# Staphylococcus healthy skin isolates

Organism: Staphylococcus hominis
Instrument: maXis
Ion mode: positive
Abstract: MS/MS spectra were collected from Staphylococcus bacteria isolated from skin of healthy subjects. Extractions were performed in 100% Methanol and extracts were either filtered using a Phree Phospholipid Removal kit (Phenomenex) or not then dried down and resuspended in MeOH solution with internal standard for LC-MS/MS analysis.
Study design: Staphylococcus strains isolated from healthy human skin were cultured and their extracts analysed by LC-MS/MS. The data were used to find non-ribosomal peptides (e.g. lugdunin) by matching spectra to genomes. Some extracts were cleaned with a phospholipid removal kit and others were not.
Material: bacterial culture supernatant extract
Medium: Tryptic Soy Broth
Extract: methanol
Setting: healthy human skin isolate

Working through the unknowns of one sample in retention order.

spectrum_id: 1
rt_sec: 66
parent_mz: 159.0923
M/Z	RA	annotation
159.092	100	precursor
132.081	7	C9H10N+ (HCN lost)
142.067	2
143.822	2
131.064	1
133.086	1
130.058	1
Result: C10H11N2+; most likely C10H10N2 as [M+H]+. No structure assigned. Estimated probability 0.74.
Chance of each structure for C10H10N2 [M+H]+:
  N'-(2-prop-2-enylphenyl)methanediimine, C=CCc1ccccc1N=C=N (0.16)
  2-cyclopropyl-2-pyridin-2-ylacetonitrile, N#CC(c1ccccn1)C1CC1 (0.05)
  7-methyl-4-methylidene-3H-quinazoline, C=C1NC=Nc2cc(C)ccc21 (0.05)
  other (0.74)

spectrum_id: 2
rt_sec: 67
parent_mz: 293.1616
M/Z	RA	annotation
293.160	100	precursor
219.161	40	C12H19N4+ (C2H2O3 lost)
247.157	23	C13H19N4O+ (CH2O2 lost)
221.175	15	C12H21N4+ (C2O3 lost)
275.152	14	C14H19N4O2+ (H2O lost)
201.107	9
265.168	8	C13H21N4O2+ (CO lost)
247.111	7
277.118	6
147.075	5	C5H11N2O3+
276.143	4
248.153	3
220.097	3	C12H14NO3+ (C2H7N3 lost)
205.150	3
225.129	3
177.105	3
110.099	3
119.091	3
139.115	2
215.087	2
260.141	2
149.107	2	C9H13N2+
Result: Best ion formula, uncertain: C14H21N4O3+. This scan alone may not settle the call. Estimated probability 0.75.

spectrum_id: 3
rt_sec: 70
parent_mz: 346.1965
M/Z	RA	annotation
201.125	100	C9H17N2O3+
229.118	92	C10H17N2O4+
346.199	73	precursor
118.087	68	C5H12NO2+
183.112	62	C9H15N2O2+
328.187	51	C15H26N3O5+ (H2O lost)
116.073	39
86.098	34	C5H12N+
344.186	31
233.095	29
217.081	20	C8H13N2O5+
230.121	20
211.108	20	C10H15N2O3+
262.140	20	C10H20N3O5+ (C5H8O lost)
244.127	18	C10H18N3O4+
106.053	15
310.176	14	C15H24N3O4+ (2 H2O lost)
202.128	14
147.113	13	C6H15N2O2+
215.144	13
129.098	13
110.075	12
Result: Tentatively Glu-Val-Val, CC(C)C(NC(=O)C(NC(=O)C(N)CCC(=O)O)C(C)C)C(=O)O or a related isomer (C15H27N3O6, [M+H]+). Estimated probability 0.51.
Chance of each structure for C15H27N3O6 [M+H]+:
  Glu-Val-Val, CC(C)C(NC(=O)C(NC(=O)C(N)CCC(=O)O)C(C)C)C(=O)O (0.36)
  other (0.64)

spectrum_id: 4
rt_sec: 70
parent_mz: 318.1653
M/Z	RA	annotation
187.071	100	C7H11N2O4+
159.078	70	C6H11N2O3+
201.125	58	C9H17N2O3+
318.163	46	precursor
300.156	37	C13H22N3O5+ (H2O lost)
189.124	37	C8H17N2O3+
188.072	32
217.134	32
132.105	24
245.132	21
282.132	21
102.054	20	C4H8NO2+
301.125	18
229.126	17
309.154	16
227.085	15
203.090	15	C9H15O5+
86.096	15	C5H12N+
255.124	14
316.177	14
262.112	13
143.055	13
Result: Best ion formula, uncertain: C13H24N3O6+. This scan alone may not settle the call. Estimated probability 0.72.
Chance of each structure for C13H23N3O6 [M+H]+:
  Glu-Gly-Ile, CCC(C)C(NC(=O)CNC(=O)C(N)CCC(=O)O)C(=O)O (0.11)
  Glu-Gly-Leu, CC(C)CC(NC(=O)CNC(=O)C(N)CCC(=O)O)C(=O)O (0.03)
  other (0.86)

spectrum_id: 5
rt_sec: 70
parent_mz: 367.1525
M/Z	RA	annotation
349.140	100	C17H21N2O6+ (H2O lost)
229.097	74	C13H13N2O2+
188.071	47	C11H10NO2+
367.147	42	precursor
251.147	34
218.067	23	C8H12NO6+
230.100	16
156.085	15
350.140	15
276.127	14
202.089	14
235.114	13
351.153	11
146.060	11	C9H8NO+
288.122	11	C16H18NO4+ (CH5NO3 lost)
332.096	11
144.080	11	C10H10N+
189.075	11
223.153	10
183.112	10	C9H15N2O2+
220.088	10
331.138	10
Result: C17H23N2O7+; most likely C17H22N2O7 as [M+H]+. No structure assigned. This scan alone may not settle the call. Estimated probability 0.92.

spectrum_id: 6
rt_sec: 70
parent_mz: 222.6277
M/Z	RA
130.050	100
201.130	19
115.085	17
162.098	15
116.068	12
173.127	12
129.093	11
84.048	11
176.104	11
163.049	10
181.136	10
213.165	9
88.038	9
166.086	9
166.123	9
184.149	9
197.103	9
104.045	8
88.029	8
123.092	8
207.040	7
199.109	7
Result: Unassigned.

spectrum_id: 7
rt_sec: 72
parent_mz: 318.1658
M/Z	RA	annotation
187.071	100	C7H11N2O4+
318.168	58	precursor
159.077	50	C6H11N2O3+
201.122	36	C9H17N2O3+
245.130	33
132.103	31	C6H14NO2+
116.069	29	C5H10NO2+
189.125	26	C8H17N2O3+
300.156	25	C13H22N3O5+ (H2O lost)
316.196	23
189.099	19
203.140	18	C9H19N2O3+
102.051	16
110.070	15	C5H8N3+
86.096	14	C5H12N+
217.145	14	C11H21O4+
157.101	13	C12H13+
142.071	12
160.080	12
188.072	11
147.076	10	C5H11N2O3+
145.070	10
Result: Best ion formula, uncertain: C13H24N3O6+. Estimated probability 0.58.
Chance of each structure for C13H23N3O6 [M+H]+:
  Gly-Glu-Ile, CCC(C)C(NC(=O)C(CCC(=O)O)NC(=O)CN)C(=O)O (0.19)
  Gly-Glu-Leu, CC(C)CC(NC(=O)C(CCC(=O)O)NC(=O)CN)C(=O)O (0.09)
  Glu-Gly-Ile, CCC(C)C(NC(=O)CNC(=O)C(N)CCC(=O)O)C(=O)O (0.06)
  Glu-Gly-Leu, CC(C)CC(NC(=O)CNC(=O)C(N)CCC(=O)O)C(=O)O (0.04)
  other (0.62)

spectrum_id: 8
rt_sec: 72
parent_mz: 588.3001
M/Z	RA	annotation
402.200	100
588.300	66	precursor
187.107	53	C8H15N2O3+
285.122	38
384.191	26
303.129	25
202.082	24
403.198	23
244.133	12
385.177	11
356.192	10
205.100	9	C16H13+
286.108	9
257.124	9
244.097	8
268.095	8
428.254	7
188.110	7
357.186	7
286.175	7
362.166	6
572.297	6
Result: Best ion formula, uncertain: C24H42N7O10+. Estimated probability 0.78.

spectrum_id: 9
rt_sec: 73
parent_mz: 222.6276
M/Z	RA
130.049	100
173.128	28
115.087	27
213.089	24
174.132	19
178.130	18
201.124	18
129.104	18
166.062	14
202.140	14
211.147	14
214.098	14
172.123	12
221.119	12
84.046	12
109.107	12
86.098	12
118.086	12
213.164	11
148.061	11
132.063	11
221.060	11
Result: No confident match or formula.

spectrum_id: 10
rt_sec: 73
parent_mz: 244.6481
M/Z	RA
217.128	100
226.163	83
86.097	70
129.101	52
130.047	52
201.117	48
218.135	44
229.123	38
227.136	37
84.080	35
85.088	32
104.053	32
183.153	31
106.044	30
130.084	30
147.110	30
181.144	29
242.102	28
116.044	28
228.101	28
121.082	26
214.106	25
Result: Unassigned.

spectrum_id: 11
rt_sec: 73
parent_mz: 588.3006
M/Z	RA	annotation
402.199	100
187.109	61	C8H15N2O3+
285.121	51
588.293	50	precursor
303.128	30
384.187	29
202.083	19
286.121	15
403.186	14
244.131	13
244.090	11
275.137	11
585.338	10
198.089	10
268.097	9
188.110	9
259.106	8
312.160	8
586.276	8
203.088	8
188.073	8	C11H10NO2+
359.232	8
Result: Best ion formula, uncertain: C24H42N7O10+. Estimated probability 0.78.

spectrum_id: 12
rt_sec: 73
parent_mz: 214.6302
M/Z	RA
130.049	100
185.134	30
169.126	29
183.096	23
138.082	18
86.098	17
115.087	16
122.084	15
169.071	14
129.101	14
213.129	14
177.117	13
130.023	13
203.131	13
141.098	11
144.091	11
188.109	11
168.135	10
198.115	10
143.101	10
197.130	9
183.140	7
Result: Unassigned.

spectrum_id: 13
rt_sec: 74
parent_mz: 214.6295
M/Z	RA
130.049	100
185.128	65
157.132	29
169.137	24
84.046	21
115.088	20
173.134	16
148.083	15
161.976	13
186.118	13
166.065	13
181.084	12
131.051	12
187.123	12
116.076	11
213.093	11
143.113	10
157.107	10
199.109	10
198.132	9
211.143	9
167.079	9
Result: Unassigned.

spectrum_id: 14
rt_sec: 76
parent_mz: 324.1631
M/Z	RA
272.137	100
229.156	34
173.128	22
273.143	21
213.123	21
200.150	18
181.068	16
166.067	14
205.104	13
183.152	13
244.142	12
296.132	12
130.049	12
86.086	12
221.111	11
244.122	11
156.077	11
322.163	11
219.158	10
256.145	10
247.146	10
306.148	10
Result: Mass differences fit C2H4 to 296.132.

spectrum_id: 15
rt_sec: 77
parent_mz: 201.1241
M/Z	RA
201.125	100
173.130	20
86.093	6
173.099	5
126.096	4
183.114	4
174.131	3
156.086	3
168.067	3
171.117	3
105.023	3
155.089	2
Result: The ion is C9H17N2O3+. This scan alone may not settle the call.

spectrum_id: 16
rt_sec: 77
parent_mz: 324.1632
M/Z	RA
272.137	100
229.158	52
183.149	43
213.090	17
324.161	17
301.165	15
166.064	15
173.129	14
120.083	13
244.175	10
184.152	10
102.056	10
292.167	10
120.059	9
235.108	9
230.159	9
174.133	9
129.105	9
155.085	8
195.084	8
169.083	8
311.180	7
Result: Small ions: 102.056 C4H8NO2+.

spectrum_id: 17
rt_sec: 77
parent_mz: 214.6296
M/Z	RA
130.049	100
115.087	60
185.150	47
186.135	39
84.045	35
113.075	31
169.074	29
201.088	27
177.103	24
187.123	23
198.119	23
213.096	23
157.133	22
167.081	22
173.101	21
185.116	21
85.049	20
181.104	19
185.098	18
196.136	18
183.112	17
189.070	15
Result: No confident match or formula.

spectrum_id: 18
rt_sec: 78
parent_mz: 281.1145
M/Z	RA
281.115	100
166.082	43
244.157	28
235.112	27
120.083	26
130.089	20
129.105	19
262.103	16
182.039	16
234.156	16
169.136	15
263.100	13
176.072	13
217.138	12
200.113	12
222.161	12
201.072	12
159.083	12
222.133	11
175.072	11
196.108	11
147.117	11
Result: The ion is C13H17N2O5+. This scan alone may not settle the call.

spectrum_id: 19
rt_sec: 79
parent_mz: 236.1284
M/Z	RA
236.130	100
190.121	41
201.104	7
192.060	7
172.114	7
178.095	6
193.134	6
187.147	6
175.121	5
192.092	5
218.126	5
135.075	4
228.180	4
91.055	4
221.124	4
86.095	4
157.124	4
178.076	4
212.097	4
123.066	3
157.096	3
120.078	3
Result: Best ion formula, uncertain: C13H18NO3+.

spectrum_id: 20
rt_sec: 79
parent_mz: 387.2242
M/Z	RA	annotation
203.103	100	C8H15N2O4+
187.108	36	C8H15N2O3+
387.227	25	precursor
187.073	17	C7H11N2O4+
204.108	14
171.113	11	C8H15N2O2+
274.129	11	C12H20NO6+
215.143	11	C15H19O+
185.129	11	C9H17N2O2+
213.156	10
229.126	10
385.191	9
173.126	9	C8H17N2O2+
173.095	8	C12H13O+
201.119	7
188.115	7
272.160	7	C12H22N3O4+
116.073	7
177.083	6
369.167	6
326.171	6	C15H24N3O5+ (C2H7NO lost)
198.130	6
Result: C17H31N4O6+; most likely C17H30N4O6 as [M+H]+. No structure assigned. This scan alone may not settle the call. Estimated probability 0.79.

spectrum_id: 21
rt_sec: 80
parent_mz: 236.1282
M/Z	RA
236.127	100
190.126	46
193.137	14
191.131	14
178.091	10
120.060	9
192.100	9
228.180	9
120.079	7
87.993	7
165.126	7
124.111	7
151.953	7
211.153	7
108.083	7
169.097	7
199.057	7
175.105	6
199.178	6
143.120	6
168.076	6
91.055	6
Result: Best ion formula, uncertain: C13H18NO3+.

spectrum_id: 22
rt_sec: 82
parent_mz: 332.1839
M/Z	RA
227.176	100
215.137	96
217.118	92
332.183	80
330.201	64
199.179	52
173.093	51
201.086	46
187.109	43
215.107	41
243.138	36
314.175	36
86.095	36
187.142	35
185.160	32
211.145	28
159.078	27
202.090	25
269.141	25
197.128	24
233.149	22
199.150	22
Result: Mass differences fit H2O to 314.175. Small ions: 86.095 C5H12N+.
